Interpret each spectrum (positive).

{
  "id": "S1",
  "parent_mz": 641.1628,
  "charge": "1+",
  "ms2": {"90.018": 0.03, "109.113": 0.04, "169.097": 0.04, "228.039": [0.13, "C11H9NaO4+•"], "229.047": [1.00, "C11H10NaO4+"], "230.055": [0.11, "C11H11NaO4+•"], "231.063": [0.12, "C11H12NaO4+"], "238.980": [0.04, "C7H4NaO8+"], "339.171": [0.05, "C23H24NaO+"], "364.976": 0.04, "432.423": 0.05, "435.105": [0.47, "C22H20NaO8+"]}
}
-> Best ion formula, uncertain: C33H30NaO12+. Another ion of the same compound would help confirm this. RT = 5.7 min

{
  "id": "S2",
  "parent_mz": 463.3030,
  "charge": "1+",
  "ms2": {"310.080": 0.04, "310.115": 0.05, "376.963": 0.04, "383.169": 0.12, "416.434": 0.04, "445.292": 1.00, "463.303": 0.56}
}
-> Candidate ion formulas, none certain: C25H44NaO6+, score 0.46. RT = 6.3 min

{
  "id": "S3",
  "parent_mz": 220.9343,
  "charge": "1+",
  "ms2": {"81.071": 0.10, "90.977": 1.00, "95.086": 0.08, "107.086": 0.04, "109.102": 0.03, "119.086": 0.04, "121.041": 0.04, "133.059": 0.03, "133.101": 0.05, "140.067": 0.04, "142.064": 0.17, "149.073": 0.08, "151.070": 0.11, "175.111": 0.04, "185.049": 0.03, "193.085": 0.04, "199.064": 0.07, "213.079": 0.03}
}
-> No annotation. RT = 6.1 min

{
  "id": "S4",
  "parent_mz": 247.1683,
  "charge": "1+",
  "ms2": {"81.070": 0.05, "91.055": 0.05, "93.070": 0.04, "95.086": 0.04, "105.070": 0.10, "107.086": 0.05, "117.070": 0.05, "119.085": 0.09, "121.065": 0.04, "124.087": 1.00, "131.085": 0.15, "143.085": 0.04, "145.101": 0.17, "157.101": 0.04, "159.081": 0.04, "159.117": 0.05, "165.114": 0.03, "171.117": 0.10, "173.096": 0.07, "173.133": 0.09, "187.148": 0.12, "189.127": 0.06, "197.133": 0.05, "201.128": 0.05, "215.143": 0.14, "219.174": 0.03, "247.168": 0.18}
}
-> Best ion formula, uncertain: C16H23O2+. RT = 5.8 min

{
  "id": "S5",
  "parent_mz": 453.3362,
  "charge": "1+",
  "ms2": {"81.070": [0.24, "C6H9+"], "93.070": [0.17, "C7H9+"], "95.086": [0.67, "C7H11+"], "105.070": [0.20, "C8H9+"], "107.086": [0.37, "C8H11+"], "109.102": [0.53, "C8H13+"], "119.086": [1.00, "C9H11+"], "121.101": [0.34, "C9H13+"], "123.117": [0.22, "C9H15+"], "131.085": [0.17, "C10H11+"], "133.101": [0.65, "C10H13+"], "135.117": [0.32, "C10H15+"], "145.101": [0.66, "C11H13+"], "147.117": [0.39, "C11H15+"], "149.133": [0.16, "C11H17+"], "157.101": [0.21, "C12H13+"], "159.117": [0.69, "C12H15+"], "161.132": [0.31, "C12H17+"], "163.148": [0.19, "C12H19+"], "171.117": [0.16, "C13H15+"], "173.132": [0.32, "C13H17+"], "175.148": [0.32, "C13H19+"], "177.164": [0.23, "C13H21+"], "187.148": [0.99, "C14H19+"], "189.164": [0.79, "C14H21+"], "191.179": [0.25, "C14H23+"], "199.148": [0.35, "C15H19+"], "201.163": [0.51, "C15H21+"], "203.180": [0.52, "C15H23+"], "207.174": [0.41, "C14H23O+"], "213.163": [0.34, "C16H21+"], "215.143": [0.11, "C15H19O+"], "215.179": [0.11, "C16H23+"], "227.178": 0.11, "407.330": [0.13, "C29H43O+ (loss of CH2O2)"], "435.328": [0.30, "C30H43O2+ (loss of H2O)"]}
}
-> Tentatively C=C(C)C1CCC2(C(=O)O)CCC3(C)C(CCC4C5(C)CCC(=O)C(C)(C)C5C(O)CC43C)C12 or a related isomer (C30H46O4, [M+H-H2O]+). RT = 6.3 min.
Structure candidates, most likely first: C=C(C)C1CCC2(C(=O)O)CCC3(C)C(CCC4C5(C)CCC(=O)C(C)(C)C5C(O)CC43C)C12 as [M+H-H2O]+: 0.21 | CC(C)C1C2CC3(CCC4(C)C(=CCC5C6(C)CCC(=O)C(C)(C)C6CCC54C)C13)C(=O)O2 as [M+H]+: 0.04 | other: 0.75

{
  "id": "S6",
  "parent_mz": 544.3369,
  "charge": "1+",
  "ms2": {"81.070": [0.06, "C6H9+"], "83.086": [0.06, "C6H11+"], "86.097": [0.37, "C5H12N+"], "93.070": 0.03, "95.086": [0.06, "C7H11+"], "97.102": 0.04, "109.102": [0.05, "C8H13+"], "121.101": [0.05, "C9H13+"], "135.117": [0.05, "C10H15+"], "146.982": [1.00, "C2H5NaO4P+"], "339.289": [0.30, "C21H39O3+"], "485.263": [0.47, "C23H43NaO7P+ (loss of C3H9N)"], "544.338": [0.18, "C26H52NNaO7P+ (precursor)"]}
}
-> Likely the lipid LPC 18:1 (C26H52NO7P, [M+Na]+). RT = 5.9 min

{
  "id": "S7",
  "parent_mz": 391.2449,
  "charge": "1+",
  "ms2": {"149.023": [1.00, "C8H5O3+"], "167.034": [0.06, "C8H7O4+"], "291.162": 0.09, "309.174": 0.17, "327.184": 0.05, "391.245": [0.60, "C21H36NaO5+ (precursor)"]}
}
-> Best ion formula, uncertain: C21H36NaO5+. RT = 5.6 min.
Structure candidates for C21H36O5 [M+Na]+, most likely first: CCCCCCCc1ccc(OCCOCCOCCOCCO)cc1 (in silico): 0.13 | other: 0.87

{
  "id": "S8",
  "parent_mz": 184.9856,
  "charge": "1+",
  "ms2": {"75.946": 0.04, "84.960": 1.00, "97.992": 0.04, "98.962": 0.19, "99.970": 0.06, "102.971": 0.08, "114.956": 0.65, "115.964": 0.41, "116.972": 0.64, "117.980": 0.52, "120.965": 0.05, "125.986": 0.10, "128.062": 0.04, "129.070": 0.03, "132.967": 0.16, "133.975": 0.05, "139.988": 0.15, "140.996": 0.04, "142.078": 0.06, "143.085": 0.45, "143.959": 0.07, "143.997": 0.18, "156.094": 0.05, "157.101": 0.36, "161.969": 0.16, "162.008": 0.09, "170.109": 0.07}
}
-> Likely inorganic or metal-containing ion. RT = 6.0 min

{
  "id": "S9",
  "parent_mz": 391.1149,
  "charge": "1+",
  "ms2": {"149.023": [1.00, "C8H5O3+"], "167.034": [0.06, "C8H7O4+"], "391.115": [0.71, "C21H20NaO6+ (precursor)"]}
}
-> Best ion formula, uncertain: C21H20NaO6+. This scan alone may not settle the call. RT = 5.7 min

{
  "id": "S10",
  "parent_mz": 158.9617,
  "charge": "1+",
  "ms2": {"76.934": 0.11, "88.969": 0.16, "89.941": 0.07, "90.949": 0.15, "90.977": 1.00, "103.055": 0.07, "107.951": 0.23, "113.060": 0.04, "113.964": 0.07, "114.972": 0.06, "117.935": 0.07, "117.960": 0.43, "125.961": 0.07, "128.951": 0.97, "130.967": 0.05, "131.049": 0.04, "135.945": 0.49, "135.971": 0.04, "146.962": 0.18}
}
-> Likely inorganic or metal-containing ion. RT = 6.0 min

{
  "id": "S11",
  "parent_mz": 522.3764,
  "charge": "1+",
  "ms2": {"184.074": 0.05, "419.313": [0.23, "C24H44NaO4+ (loss of C4H9NO2)"], "435.308": [1.00, "C24H44NaO5+ (loss of C4H9NO)"], "522.376": [0.46, "C28H53NNaO6+ (precursor)"]}
}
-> Best ion formula, uncertain: C28H53NNaO6+. This scan alone may not settle the call. RT = 6.3 min

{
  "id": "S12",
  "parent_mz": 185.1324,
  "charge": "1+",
  "ms2": {"84.960": 0.36, "93.070": 0.03, "98.962": 0.08, "99.969": 0.03, "105.070": 0.03, "114.956": 0.29, "115.964": 0.19, "116.972": 0.26, "117.980": 0.21, "125.986": 0.04, "128.062": [0.11, "C10H8+•"], "129.070": [0.12, "C10H9+ (loss of C4H8)"], "132.967": 0.07, "139.988": 0.05, "141.070": [0.04, "C11H9+ (loss of C3H8)"], "142.078": [0.17, "C11H10+•"], "143.085": [1.00, "C11H11+ (loss of C3H6)"], "143.959": 0.04, "143.997": 0.06, "156.093": [0.16, "C12H12+•"], "157.101": [0.94, "C12H13+ (loss of C2H4)"], "161.970": 0.06, "170.109": [0.16, "C13H14+•"], "185.132": [0.71, "C14H17+ (precursor)"]}
}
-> Composition C14H17+; not identified further. This scan alone may not settle the call. RT = 6.0 min

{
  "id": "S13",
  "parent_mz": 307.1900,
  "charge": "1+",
  "ms2": {"79.055": [0.19, "C6H7+"], "81.070": [0.55, "C6H9+"], "90.977": 0.16, "91.055": [0.22, "C7H7+"], "93.070": [0.36, "C7H9+"], "95.086": [0.26, "C7H11+"], "105.070": [0.77, "C8H9+"], "107.086": [0.66, "C8H11+"], "109.065": [0.13, "C7H9O+ (loss of C11H18O3)"], "117.070": [0.16, "C9H9+ (loss of C9H18O4)"], "119.086": [0.52, "C9H11+ (loss of C9H16O4)"], "121.065": [0.27, "C8H9O+ (loss of C10H18O3)"], "123.080": [0.17, "C8H11O+ (loss of C10H16O3)"], "129.070": [0.13, "C10H9+ (loss of C8H18O4)"], "131.086": [0.91, "C10H11+ (loss of C8H16O4)"], "135.080": [0.50, "C9H11O+ (loss of C9H16O3)"], "137.096": [0.15, "C9H13O+ (loss of C9H14O3)"], "143.086": [0.27, "C11H11+ (loss of C7H16O4)"], "145.101": [1.00, "C11H13+ (loss of C7H14O4)"], "155.085": [0.42, "C12H11+ (loss of C6H16O4)"], "156.094": [0.13, "C12H12+•"], "157.101": [0.30, "C12H13+ (loss of C6H14O4)"], "159.081": [0.22, "C11H11O+ (loss of C7H16O3)"], "159.117": [0.30, "C12H15+ (loss of C6H12O4)"], "161.132": [0.17, "C12H17+ (loss of C6H10O4)"], "167.107": [0.43, "C10H15O2+ (loss of C8H12O2)"], "169.101": 0.20, "171.117": [0.46, "C13H15+ (loss of C5H12O4)"], "173.096": [0.29, "C12H13O+ (loss of C6H14O3)"], "173.132": [0.53, "C13H17+ (loss of C5H10O4)"], "182.109": 0.14, "187.148": [0.64, "C14H19+ (loss of C4H8O4)"], "189.127": [0.23, "C13H17O+ (loss of C5H10O3)"], "197.132": [0.45, "C15H17+ (loss of C3H10O4)"], "215.143": [0.54, "C15H19O+ (loss of C3H8O3)"], "247.168": 0.18}
}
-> C18H27O4+; most likely C18H26O4 as [M+H]+. No structure assigned. RT = 5.8 min

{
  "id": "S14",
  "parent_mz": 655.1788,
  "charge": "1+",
  "ms2": {"213.053": [0.13, "C11H10NaO3+"], "217.083": [0.28, "C11H14NaO3+"], "227.031": 0.04, "228.039": 0.05, "229.047": [0.10, "C11H10NaO4+"], "245.078": [1.00, "C12H14NaO4+"]}
}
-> Best ion formula, uncertain: C34H32NaO12+. Another ion of the same compound would help confirm this. RT = 5.8 min

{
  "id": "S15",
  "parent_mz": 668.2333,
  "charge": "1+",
  "ms2": {"147.044": [0.06, "C9H7O2+"], "175.039": [0.23, "C10H7O3+"], "193.049": [0.20, "C10H9O4+"], "207.065": [1.00, "C11H11O4+"], "363.086": [0.05, "C21H15O6+"]}
}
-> Best ion formula, uncertain: C34H38NO13+. RT = 5.6 min

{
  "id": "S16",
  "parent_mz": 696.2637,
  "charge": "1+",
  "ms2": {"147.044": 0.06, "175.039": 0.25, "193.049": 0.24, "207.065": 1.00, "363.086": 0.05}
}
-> Not annotated. RT = 5.7 min

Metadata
Organism: Stachytarpheta cayennensis
MS platform: Q Exactive
Material: plant
Latitude and longitude as deposited: 21.63 N, 158.05 W
Method: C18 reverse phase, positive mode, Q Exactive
Extract: methanol-water (4:1)
Study: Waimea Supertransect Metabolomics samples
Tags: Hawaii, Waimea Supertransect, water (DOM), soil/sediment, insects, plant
